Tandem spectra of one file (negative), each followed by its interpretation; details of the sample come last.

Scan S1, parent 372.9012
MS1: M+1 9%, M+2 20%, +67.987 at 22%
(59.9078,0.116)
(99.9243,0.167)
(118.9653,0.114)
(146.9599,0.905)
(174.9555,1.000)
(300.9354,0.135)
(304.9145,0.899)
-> Likely inorganic or metal-containing ion. (p = 0.80). Elutes at 1.2 min. Collision energy 40.

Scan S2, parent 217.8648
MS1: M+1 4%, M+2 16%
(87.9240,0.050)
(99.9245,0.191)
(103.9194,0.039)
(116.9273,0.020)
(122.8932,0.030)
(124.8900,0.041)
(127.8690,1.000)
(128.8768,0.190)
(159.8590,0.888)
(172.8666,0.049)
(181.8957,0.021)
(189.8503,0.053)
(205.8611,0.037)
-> Likely inorganic or metal-containing ion. (p = 0.80). Elutes at 1.2 min. Collision energy 40.

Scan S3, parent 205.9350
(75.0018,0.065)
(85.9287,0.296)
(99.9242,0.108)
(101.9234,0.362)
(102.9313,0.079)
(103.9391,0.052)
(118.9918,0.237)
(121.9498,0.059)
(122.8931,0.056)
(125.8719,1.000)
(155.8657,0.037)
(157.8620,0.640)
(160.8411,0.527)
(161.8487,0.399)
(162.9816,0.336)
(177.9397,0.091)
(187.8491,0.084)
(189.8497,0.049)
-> Likely inorganic or metal-containing ion. (p = 0.80) The spectrum may be mixed. Elutes at 1.2 min. Collision energy 40.

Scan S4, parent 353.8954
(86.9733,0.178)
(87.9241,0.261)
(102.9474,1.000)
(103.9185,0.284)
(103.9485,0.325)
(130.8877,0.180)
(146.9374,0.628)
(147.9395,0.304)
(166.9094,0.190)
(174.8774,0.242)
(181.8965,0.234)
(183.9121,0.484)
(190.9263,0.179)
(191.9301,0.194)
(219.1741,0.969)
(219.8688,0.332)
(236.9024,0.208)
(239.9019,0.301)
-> Likely inorganic or metal-containing ion. (p = 0.80) The spectrum may be mixed. Elutes at 1.2 min. Collision energy 40.

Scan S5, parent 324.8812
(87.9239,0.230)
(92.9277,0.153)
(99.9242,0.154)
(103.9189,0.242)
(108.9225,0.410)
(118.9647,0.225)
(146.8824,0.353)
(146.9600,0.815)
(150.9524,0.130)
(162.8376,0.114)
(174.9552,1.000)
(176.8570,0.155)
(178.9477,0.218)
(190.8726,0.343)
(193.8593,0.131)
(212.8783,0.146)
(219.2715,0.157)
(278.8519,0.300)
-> Likely inorganic or metal-containing ion. (p = 0.80) The spectrum may be mixed. Elutes at 1.1 min. Collision energy 40.

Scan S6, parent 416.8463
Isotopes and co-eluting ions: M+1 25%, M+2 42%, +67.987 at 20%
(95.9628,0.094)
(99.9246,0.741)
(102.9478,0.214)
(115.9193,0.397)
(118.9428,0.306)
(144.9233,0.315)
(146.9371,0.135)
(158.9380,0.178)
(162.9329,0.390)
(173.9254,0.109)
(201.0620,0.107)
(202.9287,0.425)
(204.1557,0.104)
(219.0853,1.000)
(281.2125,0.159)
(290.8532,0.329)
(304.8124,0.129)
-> Likely inorganic or metal-containing ion. (p = 0.65). Elutes at 1.2 min. Collision energy 40.

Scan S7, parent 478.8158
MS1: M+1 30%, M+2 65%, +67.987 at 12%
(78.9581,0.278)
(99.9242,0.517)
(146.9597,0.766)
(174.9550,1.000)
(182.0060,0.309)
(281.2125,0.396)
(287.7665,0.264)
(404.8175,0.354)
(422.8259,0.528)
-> Likely inorganic or metal-containing ion. (p = 0.80). Elutes at 1.2 min. Collision energy 40.

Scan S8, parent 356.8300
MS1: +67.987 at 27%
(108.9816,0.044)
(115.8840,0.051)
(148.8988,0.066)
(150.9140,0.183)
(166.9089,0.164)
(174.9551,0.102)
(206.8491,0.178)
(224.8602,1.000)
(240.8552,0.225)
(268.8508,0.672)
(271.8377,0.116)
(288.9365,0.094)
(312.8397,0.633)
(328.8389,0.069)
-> Likely inorganic or metal-containing ion. (p = 0.80). Elutes at 1.2 min. Collision energy 40.

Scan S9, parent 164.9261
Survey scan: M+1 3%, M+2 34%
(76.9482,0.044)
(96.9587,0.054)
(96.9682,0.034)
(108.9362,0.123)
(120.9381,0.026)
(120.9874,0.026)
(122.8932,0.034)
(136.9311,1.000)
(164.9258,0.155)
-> Likely inorganic or metal-containing ion. (p = 0.80). Elutes at 1.2 min. Collision energy 40.

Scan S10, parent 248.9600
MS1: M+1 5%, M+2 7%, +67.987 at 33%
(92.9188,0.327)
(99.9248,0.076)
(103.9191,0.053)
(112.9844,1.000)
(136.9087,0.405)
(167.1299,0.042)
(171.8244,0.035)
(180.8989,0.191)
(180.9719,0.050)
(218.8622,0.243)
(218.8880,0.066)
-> Likely inorganic or metal-containing ion. This scan alone may not settle the call. (p = 0.78). Elutes at 1.2 min. Collision energy 40.

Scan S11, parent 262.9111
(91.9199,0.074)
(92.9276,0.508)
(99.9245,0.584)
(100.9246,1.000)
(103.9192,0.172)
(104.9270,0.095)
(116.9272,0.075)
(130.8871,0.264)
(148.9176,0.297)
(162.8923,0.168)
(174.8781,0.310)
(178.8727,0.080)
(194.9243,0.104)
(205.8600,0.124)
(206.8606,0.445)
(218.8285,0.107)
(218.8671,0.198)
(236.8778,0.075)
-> Likely inorganic or metal-containing ion. (p = 0.80) The spectrum may be mixed. Elutes at 1.2 min. Collision energy 40.

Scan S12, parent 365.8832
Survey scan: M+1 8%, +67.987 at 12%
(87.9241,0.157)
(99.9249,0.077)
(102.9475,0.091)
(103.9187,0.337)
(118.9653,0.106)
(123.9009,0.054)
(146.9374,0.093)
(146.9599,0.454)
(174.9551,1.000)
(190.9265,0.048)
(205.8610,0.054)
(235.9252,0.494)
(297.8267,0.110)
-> Likely inorganic or metal-containing ion. (p = 0.80). Elutes at 1.2 min. Collision energy 40.

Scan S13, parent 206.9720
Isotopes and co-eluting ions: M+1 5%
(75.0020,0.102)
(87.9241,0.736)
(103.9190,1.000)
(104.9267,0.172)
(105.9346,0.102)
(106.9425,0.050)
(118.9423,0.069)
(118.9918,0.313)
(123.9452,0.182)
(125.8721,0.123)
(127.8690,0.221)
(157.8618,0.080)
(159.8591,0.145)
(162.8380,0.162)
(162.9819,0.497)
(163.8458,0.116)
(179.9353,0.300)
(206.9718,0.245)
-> Likely inorganic or metal-containing ion. (p = 0.80). Elutes at 1.2 min. Collision energy 40.

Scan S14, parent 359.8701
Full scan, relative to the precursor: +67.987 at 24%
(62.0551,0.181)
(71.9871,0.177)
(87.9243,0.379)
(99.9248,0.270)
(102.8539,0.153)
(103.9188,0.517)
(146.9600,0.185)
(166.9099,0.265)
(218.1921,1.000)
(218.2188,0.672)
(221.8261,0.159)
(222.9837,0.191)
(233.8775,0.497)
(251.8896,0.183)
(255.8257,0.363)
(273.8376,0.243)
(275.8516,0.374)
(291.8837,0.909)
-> Likely inorganic or metal-containing ion. (p = 0.65). Elutes at 1.2 min. Collision energy 40.

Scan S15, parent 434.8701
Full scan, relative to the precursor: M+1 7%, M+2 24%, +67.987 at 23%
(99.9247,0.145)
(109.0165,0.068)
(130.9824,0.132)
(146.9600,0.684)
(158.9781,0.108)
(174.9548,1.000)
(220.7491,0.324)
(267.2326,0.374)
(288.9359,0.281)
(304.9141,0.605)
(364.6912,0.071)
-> Likely inorganic or metal-containing ion. (p = 0.80). Elutes at 1.1 min. Collision energy 40.

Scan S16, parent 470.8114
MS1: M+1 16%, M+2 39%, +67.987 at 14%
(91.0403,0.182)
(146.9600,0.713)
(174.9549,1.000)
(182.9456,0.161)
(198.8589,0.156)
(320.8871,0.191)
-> Likely inorganic or metal-containing ion. This scan alone may not settle the call. (p = 0.78). Elutes at 1.2 min. Collision energy 40.

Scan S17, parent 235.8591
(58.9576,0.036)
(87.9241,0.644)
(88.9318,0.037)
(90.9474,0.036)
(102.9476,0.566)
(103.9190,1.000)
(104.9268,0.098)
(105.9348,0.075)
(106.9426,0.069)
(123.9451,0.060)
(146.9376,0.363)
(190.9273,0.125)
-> Likely inorganic or metal-containing ion. (p = 0.80) The spectrum may be mixed. Elutes at 1.2 min. Collision energy 40.

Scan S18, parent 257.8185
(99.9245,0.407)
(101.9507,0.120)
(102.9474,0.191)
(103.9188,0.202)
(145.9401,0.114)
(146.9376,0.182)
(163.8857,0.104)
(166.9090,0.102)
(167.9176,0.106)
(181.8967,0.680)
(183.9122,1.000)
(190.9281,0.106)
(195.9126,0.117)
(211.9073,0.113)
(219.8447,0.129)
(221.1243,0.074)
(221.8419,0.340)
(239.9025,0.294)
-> Likely inorganic or metal-containing ion. (p = 0.80) The spectrum may be mixed. Elutes at 1.2 min. Collision energy 40.

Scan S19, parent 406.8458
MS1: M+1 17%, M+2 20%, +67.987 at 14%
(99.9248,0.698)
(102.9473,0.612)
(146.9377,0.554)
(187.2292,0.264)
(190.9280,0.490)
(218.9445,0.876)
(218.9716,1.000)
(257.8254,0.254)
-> Likely inorganic or metal-containing ion. (p = 0.65). Elutes at 1.2 min. Collision energy 40.

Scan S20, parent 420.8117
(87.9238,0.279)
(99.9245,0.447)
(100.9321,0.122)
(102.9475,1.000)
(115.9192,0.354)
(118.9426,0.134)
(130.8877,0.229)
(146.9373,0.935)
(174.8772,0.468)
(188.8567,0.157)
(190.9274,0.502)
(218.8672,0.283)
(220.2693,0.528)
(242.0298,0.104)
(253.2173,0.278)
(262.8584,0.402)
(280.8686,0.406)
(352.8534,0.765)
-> Likely inorganic or metal-containing ion. (p = 0.80) The spectrum may be mixed. Elutes at 1.2 min. Collision energy 40.

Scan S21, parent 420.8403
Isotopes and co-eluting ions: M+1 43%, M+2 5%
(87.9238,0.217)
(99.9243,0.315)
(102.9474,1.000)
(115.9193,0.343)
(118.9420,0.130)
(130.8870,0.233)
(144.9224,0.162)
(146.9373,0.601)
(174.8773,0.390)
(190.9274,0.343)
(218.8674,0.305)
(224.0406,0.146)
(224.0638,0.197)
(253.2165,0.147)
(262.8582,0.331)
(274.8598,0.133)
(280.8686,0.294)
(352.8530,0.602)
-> Likely inorganic or metal-containing ion. (p = 0.80). Elutes at 1.2 min. Collision energy 40.

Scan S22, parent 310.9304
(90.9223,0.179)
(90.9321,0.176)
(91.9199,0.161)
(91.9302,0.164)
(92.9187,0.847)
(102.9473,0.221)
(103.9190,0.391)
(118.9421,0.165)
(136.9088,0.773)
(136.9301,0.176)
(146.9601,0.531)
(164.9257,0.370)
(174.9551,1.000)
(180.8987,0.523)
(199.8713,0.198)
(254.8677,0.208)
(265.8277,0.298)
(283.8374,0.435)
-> Likely inorganic or metal-containing ion. (p = 0.80) The spectrum may be mixed. Elutes at 1.2 min. Collision energy 40.

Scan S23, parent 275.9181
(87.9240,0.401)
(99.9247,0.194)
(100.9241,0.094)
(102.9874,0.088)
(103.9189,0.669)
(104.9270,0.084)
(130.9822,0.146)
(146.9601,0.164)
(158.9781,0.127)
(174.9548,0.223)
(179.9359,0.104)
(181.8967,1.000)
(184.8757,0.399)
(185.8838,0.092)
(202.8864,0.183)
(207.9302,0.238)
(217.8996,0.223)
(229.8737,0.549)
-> Likely inorganic or metal-containing ion. (p = 0.80) The spectrum may be mixed. Elutes at 1.2 min. Collision energy 40.

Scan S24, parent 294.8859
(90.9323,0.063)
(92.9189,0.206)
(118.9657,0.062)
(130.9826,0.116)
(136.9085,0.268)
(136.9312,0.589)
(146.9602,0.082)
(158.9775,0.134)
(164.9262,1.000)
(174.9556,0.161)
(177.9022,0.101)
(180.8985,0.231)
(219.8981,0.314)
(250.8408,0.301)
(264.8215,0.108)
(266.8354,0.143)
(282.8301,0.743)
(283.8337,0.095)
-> Likely inorganic or metal-containing ion. (p = 0.80) The spectrum may be mixed. Elutes at 1.1 min. Collision energy 40.

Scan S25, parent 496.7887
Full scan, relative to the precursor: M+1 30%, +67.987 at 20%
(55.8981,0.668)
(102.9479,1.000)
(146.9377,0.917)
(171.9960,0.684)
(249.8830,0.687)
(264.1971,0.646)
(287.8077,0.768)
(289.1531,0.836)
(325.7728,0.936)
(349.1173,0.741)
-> Likely inorganic or metal-containing ion. (p = 0.65). Elutes at 1.2 min. Collision energy 40.

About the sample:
Sample origin: Edwardsiella tarda
MS platform: Agilent 6470A
Material: Bacterial cells
Medium: M9 minimal medium
Treatment: control (no arginine)
Time: 5 h
Strain: ATCC 15947
This injection: sample source: Wild-type
Study: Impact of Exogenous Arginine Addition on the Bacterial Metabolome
